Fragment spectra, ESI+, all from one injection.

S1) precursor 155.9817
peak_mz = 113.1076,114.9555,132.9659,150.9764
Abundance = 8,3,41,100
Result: Reads as inorganic or metal-containing ion. Eluted at 13.1 min. Energy setting: 35.

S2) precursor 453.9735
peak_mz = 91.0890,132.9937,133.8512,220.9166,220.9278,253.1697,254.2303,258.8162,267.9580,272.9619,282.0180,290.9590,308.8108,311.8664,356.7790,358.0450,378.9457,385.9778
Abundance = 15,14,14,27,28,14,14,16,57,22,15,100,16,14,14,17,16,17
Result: Reads as inorganic or metal-containing ion. Eluted at 13.0 min. Energy setting: 35.

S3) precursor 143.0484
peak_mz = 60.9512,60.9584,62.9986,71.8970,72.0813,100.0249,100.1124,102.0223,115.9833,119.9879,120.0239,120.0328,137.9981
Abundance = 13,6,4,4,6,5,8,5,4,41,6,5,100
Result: Unknown. Eluted at 13.1 min. Energy setting: 35.

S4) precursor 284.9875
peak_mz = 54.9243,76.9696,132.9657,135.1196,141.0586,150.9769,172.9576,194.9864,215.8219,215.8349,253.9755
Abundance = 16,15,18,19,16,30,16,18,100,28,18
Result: Reads as inorganic or metal-containing ion. Eluted at 13.4 min. Energy setting: 35.

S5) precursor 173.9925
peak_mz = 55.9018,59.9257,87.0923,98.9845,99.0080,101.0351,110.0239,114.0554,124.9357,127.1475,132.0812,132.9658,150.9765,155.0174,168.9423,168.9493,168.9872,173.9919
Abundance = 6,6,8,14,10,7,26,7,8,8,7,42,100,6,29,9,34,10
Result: Reads as inorganic or metal-containing ion. Eluted at 13.0 min. Energy setting: 35.

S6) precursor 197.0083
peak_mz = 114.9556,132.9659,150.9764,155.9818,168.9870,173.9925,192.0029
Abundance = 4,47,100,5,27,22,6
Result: Reads as inorganic or metal-containing ion. Eluted at 13.2 min. Energy setting: 35.

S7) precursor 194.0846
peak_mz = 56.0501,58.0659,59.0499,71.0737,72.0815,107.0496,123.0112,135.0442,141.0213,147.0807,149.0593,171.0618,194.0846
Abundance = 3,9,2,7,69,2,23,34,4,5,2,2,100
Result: Ion formula probably C7H16NO3S+. Eluted at 13.0 min. Energy setting: 35.
Peaks:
56.0501 C3H6N+
58.0659 C3H8N+
72.0815 C4H10N+
123.0112 C3H7O3S+ (loss of C4H9N)
194.0846 C7H16NO3S+ (precursor)

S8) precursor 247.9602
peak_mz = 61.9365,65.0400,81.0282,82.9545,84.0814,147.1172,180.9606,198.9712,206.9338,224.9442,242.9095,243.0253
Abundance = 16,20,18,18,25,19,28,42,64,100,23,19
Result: Reads as inorganic or metal-containing ion. Eluted at 13.2 min. Energy setting: 35.

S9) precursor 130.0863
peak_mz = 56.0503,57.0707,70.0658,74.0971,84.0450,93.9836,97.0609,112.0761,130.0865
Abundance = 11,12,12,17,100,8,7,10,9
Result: Likely formula C6H11NO2 ([M+H]+, ion C6H12NO2+). The spectrum may be mixed. Eluted at 13.0 min. Energy setting: 35.
Peaks:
56.0503 C3H6N+ (loss of C3H6O2)
57.0707 C4H9+ (loss of C2H3NO2)
70.0658 C4H8N+ (loss of C2H4O2)
74.0971 C4H12N+ (loss of C2O2)
84.0450 C4H6NO+ (loss of C2H6O)
112.0761 C6H10NO+ (loss of H2O)
130.0865 C6H12NO2+ (precursor)

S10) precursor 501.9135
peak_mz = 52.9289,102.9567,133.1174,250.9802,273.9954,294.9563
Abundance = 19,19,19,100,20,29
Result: Reads as inorganic or metal-containing ion. Eluted at 13.4 min. Energy setting: 35.

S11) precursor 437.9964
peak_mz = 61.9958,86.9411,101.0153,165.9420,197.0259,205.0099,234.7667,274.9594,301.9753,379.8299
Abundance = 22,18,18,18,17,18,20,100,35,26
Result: Reads as inorganic or metal-containing ion. Eluted at 13.4 min. Energy setting: 35.

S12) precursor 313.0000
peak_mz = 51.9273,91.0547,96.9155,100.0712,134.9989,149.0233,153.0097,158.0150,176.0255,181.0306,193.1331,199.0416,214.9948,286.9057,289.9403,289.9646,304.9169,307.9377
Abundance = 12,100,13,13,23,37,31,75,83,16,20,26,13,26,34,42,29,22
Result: Small ions: 149.0233 C8H5O3+, 91.0547 C7H7+. Commonly read as 149.0233 (phthalate), 91.0547 (benzyl or tropylium), though other structures fit. Eluted at 13.1 min. Energy setting: 35.

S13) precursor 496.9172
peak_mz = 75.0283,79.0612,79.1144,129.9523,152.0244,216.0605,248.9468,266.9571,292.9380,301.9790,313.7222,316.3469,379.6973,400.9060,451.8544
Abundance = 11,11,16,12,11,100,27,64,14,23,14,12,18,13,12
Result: Reads as inorganic or metal-containing ion. A better scan would help confirm this. Eluted at 12.9 min. Energy setting: 35.

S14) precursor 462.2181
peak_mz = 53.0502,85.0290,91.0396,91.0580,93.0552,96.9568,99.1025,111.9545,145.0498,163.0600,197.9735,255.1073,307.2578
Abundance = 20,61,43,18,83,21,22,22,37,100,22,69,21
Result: Likely formula C17H32O13 ([M+NH4]+, ion C17H36NO13+). Eluted at 13.0 min. Energy setting: 35.
Peaks:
85.0290 C4H5O2+
91.0396 C3H7O3+
93.0552 C3H9O3+
145.0498 C6H9O4+
163.0600 C6H11O5+
255.1073 C9H19O8+

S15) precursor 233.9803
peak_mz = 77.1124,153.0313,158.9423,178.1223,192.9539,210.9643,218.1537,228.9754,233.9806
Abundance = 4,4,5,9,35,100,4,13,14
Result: Reads as inorganic or metal-containing ion. The spectrum may be mixed. Eluted at 13.2 min. Energy setting: 35.

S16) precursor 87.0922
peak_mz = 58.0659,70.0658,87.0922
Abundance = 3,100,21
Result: Likely formula C4H10N2 ([M+H]+, ion C4H11N2+). Eluted at 13.3 min. Energy setting: 35.
Peaks:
70.0658 C4H8N+ (loss of NH3)
87.0922 C4H11N2+ (precursor)
Possible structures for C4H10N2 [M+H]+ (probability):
2-methylprop-1-ene-1,1-diamine, CC(C)=C(N)N 0.11
1-imino-2-methylpropan-2-amine, CC(C)(N)C=N 0.04
but-3-ene-1,1-diamine, C=CCC(N)N 0.04
2-(methylideneamino)propan-2-amine, C=NC(C)(C)N 0.04
pyrrolidin-3-amine, NC1CCNC1 0.03
other 0.74

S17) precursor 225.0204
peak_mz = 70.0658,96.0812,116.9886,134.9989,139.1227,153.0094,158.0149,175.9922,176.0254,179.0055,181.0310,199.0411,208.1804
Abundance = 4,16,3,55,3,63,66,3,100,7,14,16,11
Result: Precursor loses CO2 to 181.0310. Eluted at 13.1 min. Energy setting: 35.

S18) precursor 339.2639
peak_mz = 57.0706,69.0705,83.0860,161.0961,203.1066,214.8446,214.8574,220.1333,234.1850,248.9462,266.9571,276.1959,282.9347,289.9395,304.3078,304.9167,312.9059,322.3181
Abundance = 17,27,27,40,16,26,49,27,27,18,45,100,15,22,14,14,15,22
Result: Small ions: 83.0860 C6H11+, 69.0705 C5H9+. Eluted at 13.3 min. Energy setting: 35.

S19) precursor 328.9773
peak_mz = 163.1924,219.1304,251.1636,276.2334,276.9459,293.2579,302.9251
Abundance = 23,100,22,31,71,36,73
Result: Reads as inorganic or metal-containing ion. A better scan would help confirm this. Eluted at 13.2 min. Energy setting: 35.

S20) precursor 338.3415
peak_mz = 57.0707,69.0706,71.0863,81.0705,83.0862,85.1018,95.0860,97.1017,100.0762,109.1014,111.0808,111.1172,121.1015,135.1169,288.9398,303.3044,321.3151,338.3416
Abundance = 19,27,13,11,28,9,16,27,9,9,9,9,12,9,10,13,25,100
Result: Likely formula C22H43NO ([M+H]+, ion C22H44NO+). Class: Fatty Acyls. Eluted at 13.0 min. Energy setting: 35.
Peaks:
57.0707 C4H9+
69.0706 C5H9+
71.0863 C5H11+
81.0705 C6H9+
83.0862 C6H11+
85.1018 C6H13+
95.0860 C7H11+
97.1017 C7H13+
100.0762 C5H10NO+
109.1014 C8H13+
111.0808 C7H11O+
111.1172 C8H15+
121.1015 C9H13+
135.1169 C10H15+
321.3151 C22H41O+ (loss of NH3)
338.3416 C22H44NO+ (precursor)

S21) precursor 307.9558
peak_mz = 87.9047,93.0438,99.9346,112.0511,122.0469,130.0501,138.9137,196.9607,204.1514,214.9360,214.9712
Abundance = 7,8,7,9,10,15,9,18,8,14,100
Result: Reads as inorganic or metal-containing ion. A better scan would help confirm this. Eluted at 13.3 min. Energy setting: 35.

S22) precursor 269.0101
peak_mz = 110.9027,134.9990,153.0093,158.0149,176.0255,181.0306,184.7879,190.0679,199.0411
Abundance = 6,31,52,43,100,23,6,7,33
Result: Reads as metal adduct ion. Eluted at 13.4 min. Energy setting: 35.

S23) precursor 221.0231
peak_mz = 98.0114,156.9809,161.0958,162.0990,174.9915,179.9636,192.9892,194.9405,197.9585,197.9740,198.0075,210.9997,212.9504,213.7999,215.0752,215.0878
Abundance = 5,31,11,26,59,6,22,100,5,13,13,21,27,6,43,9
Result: Reads as inorganic or metal-containing ion. Eluted at 13.3 min. Energy setting: 35.

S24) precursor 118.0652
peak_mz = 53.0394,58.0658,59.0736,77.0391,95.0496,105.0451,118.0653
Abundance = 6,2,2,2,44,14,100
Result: Ion formula probably C8H8N+. Eluted at 13.1 min. Energy setting: 35.

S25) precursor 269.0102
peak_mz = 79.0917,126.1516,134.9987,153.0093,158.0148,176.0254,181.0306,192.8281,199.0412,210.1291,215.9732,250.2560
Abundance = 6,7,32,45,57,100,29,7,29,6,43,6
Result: Reads as metal adduct ion. Eluted at 13.1 min. Energy setting: 35.

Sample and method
MS platform: Q Exactive
Preparation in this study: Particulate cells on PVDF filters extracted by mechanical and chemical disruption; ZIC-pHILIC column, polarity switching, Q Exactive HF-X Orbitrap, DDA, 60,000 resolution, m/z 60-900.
Setting: Puget Sound seawater, 8 m depth, summer
Method: HILIC positive mode DDA
Time: 48 hours
Dose: 90 nM
Material: marine particulate matter on filter
Latitude and longitude as deposited: 48.15 N, 123.01 W
Treatment: 13C7,15N-labelled homarine
Title: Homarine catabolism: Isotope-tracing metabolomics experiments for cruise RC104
